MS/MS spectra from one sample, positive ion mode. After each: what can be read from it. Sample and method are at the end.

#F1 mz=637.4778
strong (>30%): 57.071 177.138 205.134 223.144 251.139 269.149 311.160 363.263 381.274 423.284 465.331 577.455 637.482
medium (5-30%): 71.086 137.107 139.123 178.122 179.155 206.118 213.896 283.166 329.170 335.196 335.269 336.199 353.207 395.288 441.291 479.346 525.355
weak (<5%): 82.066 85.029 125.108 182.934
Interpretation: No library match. Formula candidates: C36H65N2O7+ (score 0.18, explains 100%). Losses from the precursor: C2H4O2 to 577.455. Small ions: 139.123 C8H15N2+, 137.107 C8H13N2+, 71.086 C5H11+, 57.071 C4H9+. Eluted at 549 s.

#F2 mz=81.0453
strong (>30%): 54.035 [C3H4N+ loss of HCN] 81.045 [precursor]
medium (5-30%): 79.055
Interpretation: C4H5N2+; most likely C4H4N2 as [M+H]+. No structure assigned. This scan alone may not settle the call. Eluted at 550 s.
Chance of each structure: Pyrimidine, c1cncnc1 as [M+H]+, p=31%; 1H-imidazol-5-ylmethanol, OCc1cnc[nH]1 as [M+H-H2O]+, p=6%; Pyrazine, c1cnccn1 as [M+H]+, p=3%; not listed, p=60%

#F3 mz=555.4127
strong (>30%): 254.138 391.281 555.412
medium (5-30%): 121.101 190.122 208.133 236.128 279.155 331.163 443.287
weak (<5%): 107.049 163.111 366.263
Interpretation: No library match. Formula candidates: C29H55N4O6+ (score 0.08, explains 100%). Small ions: 121.101 C9H13+. Eluted at 550 s.

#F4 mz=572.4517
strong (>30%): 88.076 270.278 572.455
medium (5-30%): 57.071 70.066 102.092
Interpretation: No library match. Formula candidates: C32H62NO7+ (score 0.70, explains 90%). If C32H62NO7+: main product ions: 270.278 C17H36NO+, 102.092 C5H12NO+, 88.076 C4H10NO+, 70.066 C4H8N+, 57.071 C4H9+. Eluted at 551 s.

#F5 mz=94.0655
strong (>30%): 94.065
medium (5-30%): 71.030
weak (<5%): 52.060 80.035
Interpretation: Ion formula probably C6H8N+. Eluted at 551 s.

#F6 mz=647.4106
strong (>30%): 647.413 [precursor]
medium (5-30%): 57.070 [C4H9+] 71.086 [C5H11+] 217.121 235.132 263.127 281.137
weak (<5%): 54.917 85.029 [C4H5O2+] 91.091 93.070 [C7H9+] 107.085 [C8H11+] 133.101 [C10H13+] 135.844 149.095 [C10H13O+] 175.111 [C12H15O+] 189.128 [C13H17O+] 219.137 245.118 [C15H17O3+] 475.273
Interpretation: Ion formula probably C35H60NaO9+. This scan alone may not settle the call. Eluted at 552 s.

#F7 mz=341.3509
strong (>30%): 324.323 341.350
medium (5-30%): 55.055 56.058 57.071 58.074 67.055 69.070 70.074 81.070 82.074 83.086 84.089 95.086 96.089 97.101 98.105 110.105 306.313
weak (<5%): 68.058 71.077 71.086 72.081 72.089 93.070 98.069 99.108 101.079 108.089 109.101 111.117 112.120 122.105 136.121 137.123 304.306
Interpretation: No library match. Formula: undetermined. Losses from the precursor: NH3 to 324.323, H2O + NH3 to 306.313. Small ions: 111.117 C8H15+, 109.101 C8H13+, 97.101 C7H13+, 95.086 C7H11+, 93.070 C7H9+, 83.086 C6H11+, 81.070 C6H9+, 72.081 C4H10N+, 71.086 C5H11+, 69.070 C5H9+, 67.055 C5H7+, 57.071 C4H9+, 55.055 C4H7+. Eluted at 552 s.

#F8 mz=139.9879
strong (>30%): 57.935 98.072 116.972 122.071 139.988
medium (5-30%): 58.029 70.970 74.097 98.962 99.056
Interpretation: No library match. Formula: undetermined. Eluted at 553 s.

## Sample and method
Instrument: Q Exactive Plus
Run details: method: C18 reverse phase, positive mode, Q Exactive Plus; state: OK; extract: methanol/dichloromethane/ethyl acetate/acetonitrile 1:1:1:1; setting: city: Binger; material: backyard soil
Project: Universtiy of Oklahoma USA soils 2019
